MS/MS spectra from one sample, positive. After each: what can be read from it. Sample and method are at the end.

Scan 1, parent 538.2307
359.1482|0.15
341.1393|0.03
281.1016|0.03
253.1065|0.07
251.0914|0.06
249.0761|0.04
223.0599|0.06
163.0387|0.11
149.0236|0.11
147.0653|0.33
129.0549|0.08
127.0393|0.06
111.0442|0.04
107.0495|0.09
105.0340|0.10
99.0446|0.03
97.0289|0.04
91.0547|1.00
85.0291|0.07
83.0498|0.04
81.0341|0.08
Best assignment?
By mass alone: 129.0549 C6H9O3+, 127.0393 C6H7O3+, 107.0495 C7H7O+, 91.0547 C7H7+, 85.0291 C4H5O2+, 81.0341 C5H5O+. Possible markers: 91.0547 (benzyl or tropylium). Ranked ion formulas (unconfirmed): C26H36NO11+ 0.18. RT 4.8 min.

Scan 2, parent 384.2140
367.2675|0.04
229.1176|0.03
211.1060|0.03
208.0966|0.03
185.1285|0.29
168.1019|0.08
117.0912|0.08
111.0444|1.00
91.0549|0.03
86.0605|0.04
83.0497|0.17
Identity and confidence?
By mass alone: 117.0912 C6H13O2+, 111.0444 C6H7O2+, 83.0497 C5H7O+. Ranked ion formulas (unconfirmed): C18H30N3O6+ 0.08. RT 4.8 min.

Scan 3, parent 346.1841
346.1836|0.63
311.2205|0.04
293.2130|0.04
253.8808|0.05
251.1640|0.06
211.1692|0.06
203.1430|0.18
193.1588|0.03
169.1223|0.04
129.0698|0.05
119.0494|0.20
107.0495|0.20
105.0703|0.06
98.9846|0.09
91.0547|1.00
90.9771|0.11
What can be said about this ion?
By mass alone: 107.0495 C7H7O+, 105.0703 C8H9+, 91.0547 C7H7+. Possible markers: 91.0547 (benzyl or tropylium). Ranked ion formulas (unconfirmed): C20H28NO2S+ 0.11. RT 4.8 min.

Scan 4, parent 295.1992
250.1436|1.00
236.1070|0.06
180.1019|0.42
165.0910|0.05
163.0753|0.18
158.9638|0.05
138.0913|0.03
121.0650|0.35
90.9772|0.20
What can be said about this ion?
The ion is C14H28N2NaO3+. This ion alone may not settle the call. RT 5.0 min.

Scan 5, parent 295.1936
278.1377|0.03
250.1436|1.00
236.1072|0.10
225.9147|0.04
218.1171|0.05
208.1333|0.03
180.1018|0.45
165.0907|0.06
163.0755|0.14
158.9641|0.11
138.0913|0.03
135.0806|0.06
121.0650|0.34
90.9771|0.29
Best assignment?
Unassigned. RT 5.0 min.

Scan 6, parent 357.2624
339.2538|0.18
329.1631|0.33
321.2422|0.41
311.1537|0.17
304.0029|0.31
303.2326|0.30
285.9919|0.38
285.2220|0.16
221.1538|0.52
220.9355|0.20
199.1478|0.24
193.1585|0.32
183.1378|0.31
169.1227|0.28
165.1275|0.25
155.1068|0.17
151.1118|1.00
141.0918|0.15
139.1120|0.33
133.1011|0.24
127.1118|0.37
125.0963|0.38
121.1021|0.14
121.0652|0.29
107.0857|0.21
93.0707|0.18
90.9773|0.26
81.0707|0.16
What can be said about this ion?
Ion C20H37O5+, likely [M+H]+ of C20H36O5; structure open. Confidence 0.85. RT 5.0 min.
Fragment ions: m/z 81.0707 C6H9+ | m/z 93.0707 C7H9+ | m/z 107.0857 C8H11+ | m/z 121.0652 C8H9O+ | m/z 121.1021 C9H13+ | m/z 125.0963 C8H13O+ | m/z 127.1118 C8H15O+ | m/z 133.1011 C10H13+ | m/z 139.1120 C9H15O+ | m/z 141.0918 C8H13O2+ | m/z 151.1118 C10H15O+ | m/z 155.1068 C9H15O2+ | m/z 165.1275 C11H17O+ | m/z 169.1227 C10H17O2+ | m/z 183.1378 C11H19O2+ | m/z 193.1585 C13H21O+ | m/z 285.2220 C20H29O+ loss of H8O4 | m/z 303.2326 C20H31O2+ loss of 3 H2O | m/z 321.2422 C20H33O3+ loss of 2 H2O | m/z 339.2538 C20H35O4+ loss of H2O
Ranked candidates for C20H36O5 [M+H]+: Lagochilin, CC1CCC2C(C)(CO)C(O)CCC2(C)C12CCC(CO)(CCO)O2 (0.08) | CC(C)(O)C1CCC(C)(C2CCC(C3(C)CCC(C(C)(C)O)O3)O2)O1 (0.04) | none of these (0.88)

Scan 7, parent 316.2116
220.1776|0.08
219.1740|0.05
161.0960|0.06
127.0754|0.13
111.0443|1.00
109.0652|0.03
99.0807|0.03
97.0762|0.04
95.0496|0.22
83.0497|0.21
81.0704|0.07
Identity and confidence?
Tentative composition C16H30NO5+. Confidence 0.82. RT 5.1 min.
Fragment ions: m/z 81.0704 C6H9+ | m/z 83.0497 C5H7O+ | m/z 95.0496 C6H7O+ | m/z 111.0443 C6H7O2+ | m/z 127.0754 C7H11O2+ | m/z 161.0960 C11H13O+ | m/z 219.1740 C15H23O+ loss of CH7NO4

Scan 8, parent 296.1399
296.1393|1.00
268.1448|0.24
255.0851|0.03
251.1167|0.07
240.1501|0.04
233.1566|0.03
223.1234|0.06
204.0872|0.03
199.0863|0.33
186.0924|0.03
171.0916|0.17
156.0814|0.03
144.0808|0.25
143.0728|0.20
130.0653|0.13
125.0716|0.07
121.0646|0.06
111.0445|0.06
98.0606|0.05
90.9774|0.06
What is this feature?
Ion C17H18N3O2+, likely [M+H]+ of C17H17N3O2; structure open. Confidence 0.78. RT 5.2 min.
Fragment ions: m/z 98.0606 C5H8NO+ | m/z 111.0445 C6H7O2+ | m/z 121.0646 C8H9O+ | m/z 125.0716 C6H9N2O+ | m/z 130.0653 C9H8N+ | m/z 143.0728 C10H9N+• | m/z 144.0808 C10H10N+ | m/z 156.0814 C11H10N+ | m/z 171.0916 C11H11N2+ | m/z 199.0863 C12H11N2O+ loss of C5H7NO | m/z 223.1234 C15H15N2+ loss of C2H3NO2 | m/z 240.1501 C15H18N3+ loss of C2O2 | m/z 251.1167 C16H15N2O+ loss of CH3NO | m/z 268.1448 C16H18N3O+ loss of CO | m/z 296.1393 C17H18N3O2+ precursor
Ranked candidates for C17H17N3O2 [M+H]+: O=C1C2Cc3c([nH]c4ccccc34)CN2C(=O)C2CCCN12 (0.21) | C=CCN1CC(=O)N2Cc3[nH]c4ccccc4c3CC2C1=O (0.04) | none of these (0.75)

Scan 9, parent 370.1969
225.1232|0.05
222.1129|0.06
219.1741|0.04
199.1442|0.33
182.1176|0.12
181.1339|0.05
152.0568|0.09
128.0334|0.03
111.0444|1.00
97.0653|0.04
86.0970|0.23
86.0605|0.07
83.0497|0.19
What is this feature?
By mass alone: 111.0444 C6H7O2+, 86.0970 C5H12N+, 86.0605 C4H8NO+, 83.0497 C5H7O+. Possible markers: 86.0970 (leucine or isoleucine immonium). Ranked ion formulas (unconfirmed): C17H28N3O6+ 0.44. RT 5.2 min.

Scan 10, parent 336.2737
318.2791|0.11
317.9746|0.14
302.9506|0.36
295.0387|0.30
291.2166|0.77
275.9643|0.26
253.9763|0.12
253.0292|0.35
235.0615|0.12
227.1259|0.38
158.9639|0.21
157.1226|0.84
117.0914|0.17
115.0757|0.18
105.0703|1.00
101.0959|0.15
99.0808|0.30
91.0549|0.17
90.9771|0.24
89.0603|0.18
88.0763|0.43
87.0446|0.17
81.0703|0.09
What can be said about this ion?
Precursor loses C2H7N to 291.2166. By mass alone: 117.0914 C6H13O2+, 115.0757 C6H11O2+, 105.0703 C8H9+, 99.0808 C6H11O+, 91.0549 C7H7+, 89.0603 C4H9O2+, 88.0763 C4H10NO+, 87.0446 C4H7O2+, 81.0703 C6H9+. Possible markers: 91.0549 (benzyl or tropylium), 89.0603 (polyethylene glycol unit). Ranked ion formulas (unconfirmed): C17H38NO5+ 0.39. RT 5.3 min.

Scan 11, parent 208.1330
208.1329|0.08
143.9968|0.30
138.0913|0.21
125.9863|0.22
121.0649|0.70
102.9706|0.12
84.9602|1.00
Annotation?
The ion is C12H18NO2+. Some main peaks are unassigned, so the spectrum may be mixed. RT 5.4 min.

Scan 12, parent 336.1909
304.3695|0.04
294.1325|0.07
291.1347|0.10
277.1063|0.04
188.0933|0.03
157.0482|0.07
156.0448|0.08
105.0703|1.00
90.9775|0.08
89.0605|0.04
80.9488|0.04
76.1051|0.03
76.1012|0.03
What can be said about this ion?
Tentative composition C17H26N3O4+. This spectrum alone may not be enough to confirm it. Confidence 0.69. RT 5.4 min.
Fragment ions: m/z 105.0703 C8H9+ | m/z 156.0448 C10H6NO+ | m/z 291.1347 C15H19N2O4+ loss of C2H7N

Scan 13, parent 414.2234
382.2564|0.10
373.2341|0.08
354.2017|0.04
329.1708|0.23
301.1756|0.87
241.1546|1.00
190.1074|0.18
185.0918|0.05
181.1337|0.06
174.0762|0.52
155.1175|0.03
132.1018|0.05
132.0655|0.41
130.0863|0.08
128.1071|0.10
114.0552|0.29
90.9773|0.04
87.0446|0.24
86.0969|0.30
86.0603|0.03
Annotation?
Tentative composition C19H32N3O7+. Confidence 0.83. RT 5.4 min.
Fragment ions: m/z 86.0969 C5H12N+ | m/z 87.0446 C4H7O2+ | m/z 114.0552 C5H8NO2+ | m/z 128.1071 C7H14NO+ | m/z 130.0863 C6H12NO2+ | m/z 132.0655 C5H10NO3+ | m/z 132.1018 C6H14NO2+ | m/z 174.0762 C7H12NO4+ | m/z 181.1337 C10H17N2O+ | m/z 185.0918 C8H13N2O3+ | m/z 190.1074 C8H16NO4+ | m/z 241.1546 C12H21N2O3+ | m/z 301.1756 C14H25N2O5+ | m/z 329.1708 C15H25N2O6+ loss of C4H7NO

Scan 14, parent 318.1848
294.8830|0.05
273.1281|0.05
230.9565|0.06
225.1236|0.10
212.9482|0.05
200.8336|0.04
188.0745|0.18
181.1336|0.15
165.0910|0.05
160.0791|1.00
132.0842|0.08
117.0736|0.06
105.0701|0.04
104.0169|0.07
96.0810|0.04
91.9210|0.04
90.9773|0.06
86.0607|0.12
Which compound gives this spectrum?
Ranked ion formulas (unconfirmed): C14H28N3O3S+ 0.66. If right, neutral C14H27N3O3S, [M+H]+. Assuming C14H28N3O3S+: peaks explained: 273.1281 C12H21N2O3S+, 225.1236 C11H17N2O3+, 188.0745 C8H14NO2S+, 181.1336 C10H17N2O+, 165.0910 C10H13O2+, 160.0791 C7H14NOS+, 132.0842 C6H14NS+, 117.0736 C6H13S+, 105.0701 C8H9+, 104.0169 C3H6NOS+, 96.0810 C6H10N+, 86.0607 C4H8NO+. RT 5.5 min.

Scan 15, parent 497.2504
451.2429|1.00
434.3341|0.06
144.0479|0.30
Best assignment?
Ranked ion formulas (unconfirmed): C25H41N2O4S2+ 0.52. If right, neutral C25H40N2O4S2, [M+H]+. Assuming C25H41N2O4S2+: peaks explained: 451.2429 C24H39N2O2S2+, 144.0479 C6H10NOS+. RT 5.7 min.

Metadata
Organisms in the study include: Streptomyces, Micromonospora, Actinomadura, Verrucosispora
MS platform: Q Exactive
Sample: time: 7 days; medium: medium A1; strain: PTE-027; method: Q Exactive, C18, positive mode; material: bacterial culture crude extract; extract: ethyl acetate
Study: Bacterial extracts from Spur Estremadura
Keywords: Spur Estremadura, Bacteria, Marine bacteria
